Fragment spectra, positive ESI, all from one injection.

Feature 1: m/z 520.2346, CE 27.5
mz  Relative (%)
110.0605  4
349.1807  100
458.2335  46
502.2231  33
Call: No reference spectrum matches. Ranked ion formulas (unconfirmed): C25H39NNaO7S+, score 0.63. If right, neutral C25H39NO7S, [M+Na]+. Under C25H39NNaO7S+: main product ions: 502.2231 C25H37NNaO6S+, 458.2335 C24H37NNaO4S+, 110.0605 C6H8NO+.

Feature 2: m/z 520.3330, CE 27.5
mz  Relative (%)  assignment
59.0500  4  C3H7O+
69.0343  5  C4H5O+
73.0292  5  C3H5O2+
87.0446  100  C4H7O2+
88.0480  6
89.0603  27  C4H9O2+
105.0702  5  C8H9+
113.0600  15  C6H9O2+
131.0703  9  C6H11O3+
133.0860  13  C6H13O3+
175.0965  6  C8H15O4+
177.1120  5  C8H17O4+
Call: Tentatively undecaethylene glycol, OCCOCCOCCOCCOCCOCCOCCOCCOCCOCCOCCO (C22H46O12, [M+NH4]+).
Ranked candidates for C22H46O12 [M+NH4]+: undecaethylene glycol, OCCOCCOCCOCCOCCOCCOCCOCCOCCOCCOCCO, p=0.69; other, p=0.31

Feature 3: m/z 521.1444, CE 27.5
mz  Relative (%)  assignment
68.9979  9  C3HO2+
69.0342  7  C4H5O+
85.0292  8  C4H5O2+
97.0287  9  C5H5O2+
103.0546  33  C8H7+
105.0703  5  C8H9+
127.0394  5  C6H7O3+
131.0492  100  C9H7O+
145.0497  5  C6H9O4+
169.0133  15  C7H5O5+
173.0602  5  C11H9O2+
185.0079  12  C7H5O6+
199.0750  5  C13H11O2+
209.0084  5  C9H5O6+
271.0599  20  C15H11O5+
273.0755  32  C15H13O5+
295.0598  5  C17H11O5+
311.1276  17  C19H19O4+
313.0692  9
331.0823  5  C17H15O7+
399.1228  12  C25H19O5+
Call: Ion formula probably C28H25O10+.

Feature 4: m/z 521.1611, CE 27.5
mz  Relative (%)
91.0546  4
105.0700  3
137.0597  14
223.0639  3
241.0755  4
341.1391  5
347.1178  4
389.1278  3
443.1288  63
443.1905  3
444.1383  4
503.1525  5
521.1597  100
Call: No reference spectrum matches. Ranked ion formulas (unconfirmed): C33H21N4O3+, score 0.28. By mass alone: 91.0546 C7H7+.

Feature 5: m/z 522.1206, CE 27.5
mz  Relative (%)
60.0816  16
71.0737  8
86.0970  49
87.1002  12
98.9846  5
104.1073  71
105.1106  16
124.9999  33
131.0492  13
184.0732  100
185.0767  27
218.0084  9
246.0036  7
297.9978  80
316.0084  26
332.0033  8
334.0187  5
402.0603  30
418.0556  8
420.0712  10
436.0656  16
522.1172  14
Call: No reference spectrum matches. No formula scored well. By mass alone: 104.1073 C5H14NO+, 86.0970 C5H12N+. Possible markers: 104.1073 (choline).

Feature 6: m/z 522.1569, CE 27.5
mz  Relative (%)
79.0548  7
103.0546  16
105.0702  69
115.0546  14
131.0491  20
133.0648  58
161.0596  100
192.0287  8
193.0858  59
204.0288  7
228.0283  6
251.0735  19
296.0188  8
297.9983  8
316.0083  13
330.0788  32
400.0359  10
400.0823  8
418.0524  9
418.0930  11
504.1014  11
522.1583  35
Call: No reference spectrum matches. Ranked ion formulas (unconfirmed): C28H28NO7S+, score 0.12. By mass alone: 115.0546 C9H7+, 105.0702 C8H9+, 103.0546 C8H7+, 79.0548 C6H7+.

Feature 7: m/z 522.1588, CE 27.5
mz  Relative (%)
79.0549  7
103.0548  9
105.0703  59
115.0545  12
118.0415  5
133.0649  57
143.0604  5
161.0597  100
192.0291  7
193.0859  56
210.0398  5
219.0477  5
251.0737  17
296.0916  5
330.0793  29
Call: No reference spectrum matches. Ranked ion formulas (unconfirmed): C28H28NO7S+, score 0.15. By mass alone: 115.0545 C9H7+, 105.0703 C8H9+, 103.0548 C8H7+, 79.0549 C6H7+.

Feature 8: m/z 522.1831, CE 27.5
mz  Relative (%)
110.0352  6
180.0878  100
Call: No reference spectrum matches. Ranked ion formulas (unconfirmed): C22H28N5O10+, score 0.11. By mass alone: 110.0352 C4H4N3O+.

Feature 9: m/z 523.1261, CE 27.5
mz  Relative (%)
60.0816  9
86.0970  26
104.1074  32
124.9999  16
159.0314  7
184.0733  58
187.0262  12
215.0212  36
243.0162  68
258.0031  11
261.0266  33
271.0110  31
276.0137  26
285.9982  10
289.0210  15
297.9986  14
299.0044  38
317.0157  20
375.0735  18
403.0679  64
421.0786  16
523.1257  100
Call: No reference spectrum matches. No formula scored well. By mass alone: 104.1074 C5H14NO+, 86.0970 C5H12N+. Possible markers: 104.1074 (choline).

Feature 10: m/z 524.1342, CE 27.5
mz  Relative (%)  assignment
69.0652  5
96.0449  6  C5H6NO+
103.0547  7  C8H7+
131.0492  16  C9H7O+
178.0137  12
199.9977  5
214.0136  7
218.0079  7
232.0244  13  C11H6NO5+
242.0083  11
260.0191  6
273.9981  30
288.0137  5
292.0085  28
297.9982  57
316.0086  78
334.0191  56
402.0605  27  C22H12NO7+
420.0712  85  C22H14NO8+
506.1235  100  C30H20NO7+ (H2O lost)
507.1265  7
524.1345  5  precursor
Call: Likely formula C30H21NO8 ([M+H]+, ion C30H22NO8+).

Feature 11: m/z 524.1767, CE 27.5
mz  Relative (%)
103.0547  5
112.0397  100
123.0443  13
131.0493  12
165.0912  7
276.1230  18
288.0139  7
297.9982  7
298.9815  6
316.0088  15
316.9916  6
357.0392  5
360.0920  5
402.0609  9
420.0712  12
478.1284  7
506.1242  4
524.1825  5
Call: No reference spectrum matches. No formula scored well. By mass alone: 123.0443 C7H7O2+, 112.0397 C5H6NO2+, 103.0547 C8H7+.

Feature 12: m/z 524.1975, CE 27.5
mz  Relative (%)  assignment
140.0467  6
181.0494  100  C9H9O4+
199.0600  6  C9H11O5+
325.0923  4
343.1020  7  C15H19O9+
Call: Likely formula C21H30O14 ([M+NH4]+, ion C21H34NO14+).

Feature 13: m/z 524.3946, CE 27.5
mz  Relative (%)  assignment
55.0551  12  C4H7+
57.0343  14  C3H5O+
67.0550  100  C5H7+
69.0707  8  C5H9+
79.0549  21  C6H7+
81.0706  38  C6H9+
83.0863  12  C6H11+
91.0547  15  C7H7+
93.0704  27  C7H9+
95.0861  29  C7H11+
105.0704  9  C8H9+
107.0861  13  C8H11+
109.1015  83  C8H13+
119.0856  12  C9H11+
121.1013  14  C9H13+
133.1014  6  C10H13+
135.1171  8  C10H15+
173.1176  20  C9H17O3+
229.1434  54  C12H21O4+
261.2225  8  C18H29O+
335.2579  55  C21H35O3+
489.3568  27  C30H49O5+ (H2O + NH3 lost)
Call: Ion formula probably C30H54NO6+.

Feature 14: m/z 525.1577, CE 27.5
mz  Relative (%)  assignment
403.0847  2  C14H20NaO12+
439.1581  5  C19H28NaO10+ (C3H2O3 lost)
481.1680  58  C21H30NaO11+ (CO2 lost)
525.1577  100  precursor
Call: Ion formula probably C22H30NaO13+.

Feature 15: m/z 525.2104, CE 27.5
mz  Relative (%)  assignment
56.9656  2
73.0291  5  C3H5O2+
87.0450  5  C4H7O2+
89.0605  10  C4H9O2+
97.0288  3  C5H5O2+
98.9759  2
99.0333  3
116.9864  3
121.0286  4  C7H5O2+
121.0461  3
127.0156  10  C7H4NaO+
133.0864  5  C6H13O3+
153.0309  10  C9H6NaO+
165.0716  3
197.0583  2  C11H10NaO2+
267.0651  4  C16H11O4+
303.0126  4  C12H8NaO8+
305.0269  28  C12H10NaO8+
451.1746  7
481.2220  12  C26H34NaO7+ (CO2 lost)
507.2005  3  C27H32NaO8+ (H2O lost)
525.2109  100  precursor
Call: Ion formula probably C27H34NaO9+.

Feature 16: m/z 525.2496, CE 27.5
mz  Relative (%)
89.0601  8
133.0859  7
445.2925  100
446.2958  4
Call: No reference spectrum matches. Ranked ion formulas (unconfirmed): C25H42NaO8S+, score 0.35. Losses from the precursor: SO3 to 445.2925. By mass alone: 133.0859 C6H13O3+, 89.0601 C4H9O2+.

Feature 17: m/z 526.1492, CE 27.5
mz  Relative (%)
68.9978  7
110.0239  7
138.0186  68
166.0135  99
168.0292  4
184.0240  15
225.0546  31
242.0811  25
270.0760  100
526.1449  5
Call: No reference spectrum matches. Ranked ion formulas (unconfirmed): C30H24NO8+, score 0.60; C22H28N3O10S+, score 0.10. Under C30H24NO8+: peaks explained: 270.0760 C15H12NO4+, 242.0811 C14H12NO3+, 225.0546 C14H9O3+, 184.0240 C7H6NO5+, 168.0292 C7H6NO4+, 166.0135 C7H4NO4+, 138.0186 C6H4NO3+, 110.0239 C5H4NO2+, 68.9978 C3HO2+.

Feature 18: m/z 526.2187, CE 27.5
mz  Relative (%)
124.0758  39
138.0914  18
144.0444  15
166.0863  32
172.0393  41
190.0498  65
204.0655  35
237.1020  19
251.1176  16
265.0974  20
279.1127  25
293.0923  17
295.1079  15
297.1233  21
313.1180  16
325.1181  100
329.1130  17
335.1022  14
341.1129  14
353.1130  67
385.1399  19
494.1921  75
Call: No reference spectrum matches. Ranked ion formulas (unconfirmed): C27H32N3O8+, score 0.35. Losses from the precursor: CH4O to 494.1921. By mass alone: 138.0914 C8H12NO+, 124.0758 C7H10NO+.

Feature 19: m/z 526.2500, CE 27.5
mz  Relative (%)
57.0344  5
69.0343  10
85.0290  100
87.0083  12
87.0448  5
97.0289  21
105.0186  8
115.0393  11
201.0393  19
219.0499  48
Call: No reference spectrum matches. No formula scored well. By mass alone: 115.0393 C5H7O3+, 105.0186 C3H5O4+, 97.0289 C5H5O2+, 87.0448 C4H7O2+, 87.0083 C3H3O3+, 85.0290 C4H5O2+.

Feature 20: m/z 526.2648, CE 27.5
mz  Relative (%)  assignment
67.0550  19  C5H7+
81.0706  16  C6H9+
119.0859  16  C9H11+
138.0550  77
155.0702  21  C8H11O3+
157.1014  15  C12H13+
171.1170  21  C13H15+
181.1011  13  C14H13+
193.1008  12  C15H13+
195.1171  12  C15H15+
200.1196  11  C14H16O+•
201.1272  21  C14H17O+
209.1326  14  C16H17+
213.1275  16  C15H17O+
223.1481  26  C17H19+
251.1429  27  C18H19O+
265.1590  12  C19H21O+
283.1691  14  C19H23O2+
293.1542  11
311.1638  100
329.1744  39  C20H25O4+
371.1851  28
Call: Ion formula probably C26H40NO10+.

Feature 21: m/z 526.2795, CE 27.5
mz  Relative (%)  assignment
80.0501  4  C5H6N+
124.0394  100  C6H6NO2+
315.1949  7  C20H27O3+
Call: Likely formula C30H39NO7 ([M+H]+, ion C30H40NO7+). Likely class: Prenol lipids.
Ranked candidates for C30H39NO7 [M+H]+: CC1=CCCC2C1(C)C(OC(=O)c1cccnc1)C(OC(=O)C(C)C)C(C)(O)C2(C)C=CC1COC(=O)C1 (in silico), p=0.13; other, p=0.87

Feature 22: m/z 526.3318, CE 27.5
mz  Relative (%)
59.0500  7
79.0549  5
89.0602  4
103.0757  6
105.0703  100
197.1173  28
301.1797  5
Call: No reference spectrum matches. Ranked ion formulas (unconfirmed): C35H44NO3+, score 0.79. Under C35H44NO3+: fragments: 301.1797 C19H25O3+, 197.1173 C11H17O3+, 105.0703 C8H9+, 103.0757 C5H11O2+, 79.0549 C6H7+, 59.0500 C3H7O+.

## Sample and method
Organism listed for the study: Scutellaria barbata
Acquired on: Q Exactive
Study: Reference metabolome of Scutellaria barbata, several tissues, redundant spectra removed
